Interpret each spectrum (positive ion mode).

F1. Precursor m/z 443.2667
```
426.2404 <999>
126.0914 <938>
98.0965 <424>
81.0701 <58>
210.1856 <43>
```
Losses from the precursor: NH3 to 426.2404. By mass alone: 126.0914 C7H12NO+, 98.0965 C6H12N+, 81.0701 C6H9+. Formula candidates: C27H36N2NaO2+ (score 0.49, explains 100%); C24H35N4O4+ (score 0.21, explains 97%); C23H40ClN2O4+ (score 0.08, explains 100%). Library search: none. RT 10.6 min.

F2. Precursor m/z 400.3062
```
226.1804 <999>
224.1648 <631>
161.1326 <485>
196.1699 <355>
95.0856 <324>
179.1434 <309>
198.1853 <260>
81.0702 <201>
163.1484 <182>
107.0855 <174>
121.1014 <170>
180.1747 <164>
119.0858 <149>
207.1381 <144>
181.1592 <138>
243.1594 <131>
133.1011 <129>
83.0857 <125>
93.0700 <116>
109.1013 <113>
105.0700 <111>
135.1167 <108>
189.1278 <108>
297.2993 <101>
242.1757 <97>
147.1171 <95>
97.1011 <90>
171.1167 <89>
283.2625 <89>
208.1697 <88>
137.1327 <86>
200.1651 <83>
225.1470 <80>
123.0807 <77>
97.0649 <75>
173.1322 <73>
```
The ion is C22H42NO5+. A better scan would help confirm this. Estimated probability 0.92. RT 10.1 min.

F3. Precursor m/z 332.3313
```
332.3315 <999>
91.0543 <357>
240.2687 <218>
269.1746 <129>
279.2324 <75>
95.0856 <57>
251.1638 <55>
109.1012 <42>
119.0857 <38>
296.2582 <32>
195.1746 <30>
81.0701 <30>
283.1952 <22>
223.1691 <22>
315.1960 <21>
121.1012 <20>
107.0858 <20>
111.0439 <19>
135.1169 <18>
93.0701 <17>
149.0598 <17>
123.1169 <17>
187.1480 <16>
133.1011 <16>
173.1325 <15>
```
Main product ions: 240.2687 C16H34N+, 95.0856 C7H11+, 91.0543 C7H7+. Tentatively Benzyl-dimethyl-tetradecylammonium, CCCCCCCCCCCCCC[N+](C)(C)Cc1ccccc1 or a related isomer (C23H42N, [M]+). Class: Benzene and substituted derivatives. Estimated probability 0.57. RT 10.2 min.
Structure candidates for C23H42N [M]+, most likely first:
  Benzyl-dimethyl-tetradecylammonium, CCCCCCCCCCCCCC[N+](C)(C)Cc1ccccc1 (57%)
  something else (43%)

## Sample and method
Source given for the study: Ocean Environmental Samples
Instrument: Q Exactive
Study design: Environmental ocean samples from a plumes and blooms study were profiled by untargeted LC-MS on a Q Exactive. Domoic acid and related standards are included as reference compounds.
Sample metadata: method: Q Exactive LC-MS
Study: 220420 PlumesBlooms EnvMetabOrbi
Repository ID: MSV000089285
